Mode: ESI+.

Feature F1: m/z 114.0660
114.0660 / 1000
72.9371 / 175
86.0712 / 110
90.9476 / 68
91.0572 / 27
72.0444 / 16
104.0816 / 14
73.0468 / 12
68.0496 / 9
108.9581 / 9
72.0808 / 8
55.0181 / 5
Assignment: The ion is C4H8N3O+. May be an in-source fragment. Observed at 6.3 min.

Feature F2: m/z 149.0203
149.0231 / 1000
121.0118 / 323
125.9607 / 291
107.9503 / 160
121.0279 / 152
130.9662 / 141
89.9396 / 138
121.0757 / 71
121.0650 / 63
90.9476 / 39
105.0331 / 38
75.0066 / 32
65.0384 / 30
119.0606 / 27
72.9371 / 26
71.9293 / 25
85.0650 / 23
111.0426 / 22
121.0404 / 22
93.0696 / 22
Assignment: Reads as inorganic or metal-containing ion. Observed at 6.3 min.

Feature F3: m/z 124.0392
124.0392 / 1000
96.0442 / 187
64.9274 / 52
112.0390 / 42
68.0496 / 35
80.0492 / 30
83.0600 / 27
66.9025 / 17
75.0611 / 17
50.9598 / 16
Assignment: C6H6NO2+; most likely C6H5NO2 as [M+H]+. No structure assigned. Observed at 6.3 min.
Peak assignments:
124.0392 C6H6NO2+ (precursor)
96.0442 C5H6NO+ (CO lost)
80.0492 C5H6N+ (CO2 lost)
68.0496 C4H6N+ (C2O2 lost)

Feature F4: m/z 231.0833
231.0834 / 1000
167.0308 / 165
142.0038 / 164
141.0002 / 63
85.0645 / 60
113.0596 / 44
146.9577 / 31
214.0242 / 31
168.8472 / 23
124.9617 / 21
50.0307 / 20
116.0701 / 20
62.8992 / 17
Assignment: Tentative composition C8H16NaO6+. Observed at 6.3 min.

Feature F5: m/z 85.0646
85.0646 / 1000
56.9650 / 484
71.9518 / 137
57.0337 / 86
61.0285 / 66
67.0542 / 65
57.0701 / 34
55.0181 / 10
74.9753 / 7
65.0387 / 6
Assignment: C5H9O+; most likely C5H8O as [M+H]+. No structure assigned. Observed at 6.3 min.

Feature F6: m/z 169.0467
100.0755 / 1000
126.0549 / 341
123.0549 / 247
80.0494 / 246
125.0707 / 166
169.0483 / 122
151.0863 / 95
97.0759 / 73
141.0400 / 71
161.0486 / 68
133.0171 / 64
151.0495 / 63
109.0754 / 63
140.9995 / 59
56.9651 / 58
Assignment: Tentative composition C6H10NaO4+. Another ion of the same compound would help confirm this. Observed at 6.4 min.

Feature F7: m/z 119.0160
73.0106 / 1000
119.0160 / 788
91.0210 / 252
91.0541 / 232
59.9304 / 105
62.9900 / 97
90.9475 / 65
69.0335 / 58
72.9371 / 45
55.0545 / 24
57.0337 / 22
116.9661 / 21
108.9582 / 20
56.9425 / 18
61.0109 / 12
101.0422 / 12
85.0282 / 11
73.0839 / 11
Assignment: Tentative composition C4H7O2S+. Observed at 6.4 min.
Peak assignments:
119.0160 C4H7O2S+ (precursor)
91.0210 C3H7OS+ (CO lost)
73.0106 C3H5S+ (CH2O2 lost)
69.0335 C4H5O+ (H2OS lost)
62.9900 CH3OS+ (C3H4O lost)

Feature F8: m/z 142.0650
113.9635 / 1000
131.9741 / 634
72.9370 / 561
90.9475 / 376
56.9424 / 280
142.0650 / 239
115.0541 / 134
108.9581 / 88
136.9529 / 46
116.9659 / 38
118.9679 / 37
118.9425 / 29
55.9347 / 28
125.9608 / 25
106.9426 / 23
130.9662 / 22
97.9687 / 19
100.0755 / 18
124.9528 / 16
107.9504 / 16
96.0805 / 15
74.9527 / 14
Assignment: Reads as inorganic or metal-containing ion. Observed at 6.4 min.

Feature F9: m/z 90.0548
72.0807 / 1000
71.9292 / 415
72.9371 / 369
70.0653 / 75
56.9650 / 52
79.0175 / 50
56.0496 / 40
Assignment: Tentative composition C3H8NO2+. Some main peaks are unassigned, so the spectrum may be mixed. Observed at 6.4 min.

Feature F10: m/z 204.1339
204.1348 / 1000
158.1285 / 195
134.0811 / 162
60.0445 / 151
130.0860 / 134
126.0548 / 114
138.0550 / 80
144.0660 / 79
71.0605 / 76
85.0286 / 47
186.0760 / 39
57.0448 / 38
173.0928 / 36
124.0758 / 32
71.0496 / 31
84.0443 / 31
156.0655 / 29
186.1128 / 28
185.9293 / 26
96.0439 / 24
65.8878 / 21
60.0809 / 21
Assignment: C8H18N3O3+; most likely C8H17N3O3 as [M+H]+. No structure assigned. Observed at 6.4 min.
Peak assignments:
204.1348 C8H18N3O3+ (precursor)
158.1285 C7H16N3O+ (CH2O2 lost)
144.0660 C6H10NO3+ (C2H8N2 lost)
134.0811 C5H12NO3+ (C3H6N2 lost)
130.0860 C6H12NO2+ (C2H6N2O lost)
126.0548 C6H8NO2+ (C2H10N2O lost)
124.0758 C7H10NO+ (CH8N2O2 lost)
96.0439 C5H6NO+
85.0286 C4H5O2+
84.0443 C4H6NO+
71.0605 C3H7N2+
71.0496 C4H7O+
60.0809 C3H10N+
60.0445 C2H6NO+
57.0448 C2H5N2+
Structure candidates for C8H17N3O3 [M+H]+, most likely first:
CN=C(NC)NCCCC(O)C(=O)O (in silico) (0.11)
not listed (0.89)

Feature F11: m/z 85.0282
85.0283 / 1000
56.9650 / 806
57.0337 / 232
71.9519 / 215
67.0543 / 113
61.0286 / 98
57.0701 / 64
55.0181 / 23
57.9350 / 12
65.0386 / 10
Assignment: The ion is C4H5O2+. May be an in-source fragment. Observed at 6.4 min.

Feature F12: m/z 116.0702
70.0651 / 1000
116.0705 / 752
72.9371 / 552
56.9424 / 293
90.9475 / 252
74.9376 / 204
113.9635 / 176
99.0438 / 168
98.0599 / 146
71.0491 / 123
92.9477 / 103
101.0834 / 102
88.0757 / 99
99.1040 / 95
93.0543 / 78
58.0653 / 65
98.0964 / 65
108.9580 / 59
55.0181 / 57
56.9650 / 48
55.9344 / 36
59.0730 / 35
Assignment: [M+H]+ of C5H9NO2, probably Proline, O=C(O)C1CCCN1. Observed at 6.5 min.

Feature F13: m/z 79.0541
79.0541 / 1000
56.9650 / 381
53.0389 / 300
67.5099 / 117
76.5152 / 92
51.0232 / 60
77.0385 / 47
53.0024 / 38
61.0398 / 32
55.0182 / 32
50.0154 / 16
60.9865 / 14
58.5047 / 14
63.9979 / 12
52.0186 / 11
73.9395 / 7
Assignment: The ion is C6H7+. Observed at 6.5 min.

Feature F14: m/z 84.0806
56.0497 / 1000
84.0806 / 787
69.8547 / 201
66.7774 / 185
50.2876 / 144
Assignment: C5H10N+; most likely C5H9N as [M+H]+. No structure assigned. This scan alone may not settle the call. Observed at 6.5 min.
Peak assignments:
84.0806 C5H10N+ (precursor)
56.0497 C3H6N+ (C2H4 lost)
Structure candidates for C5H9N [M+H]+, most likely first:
2-Methylbutyronitrile, CCC(C)C#N (0.24)
1-methyl-1-azaspiro[2.2]pentane, CN1CC12CC2 (0.03)
not listed (0.73)

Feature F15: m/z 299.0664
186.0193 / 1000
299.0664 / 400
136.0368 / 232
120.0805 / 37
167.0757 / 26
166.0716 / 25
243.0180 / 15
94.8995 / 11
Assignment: C10H16N2NaO5S+; most likely C10H16N2O5S as [M+Na]+. No structure assigned. Another ion of the same compound would help confirm this. Observed at 6.5 min.
Peak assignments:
299.0664 C10H16N2NaO5S+ (precursor)
186.0193 C5H9NNaO3S+
136.0368 C5H7NNaO2+

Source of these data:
Species: Homo sapiens
Treatment: smokers
Method: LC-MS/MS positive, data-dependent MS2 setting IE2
Material: urine
Dataset: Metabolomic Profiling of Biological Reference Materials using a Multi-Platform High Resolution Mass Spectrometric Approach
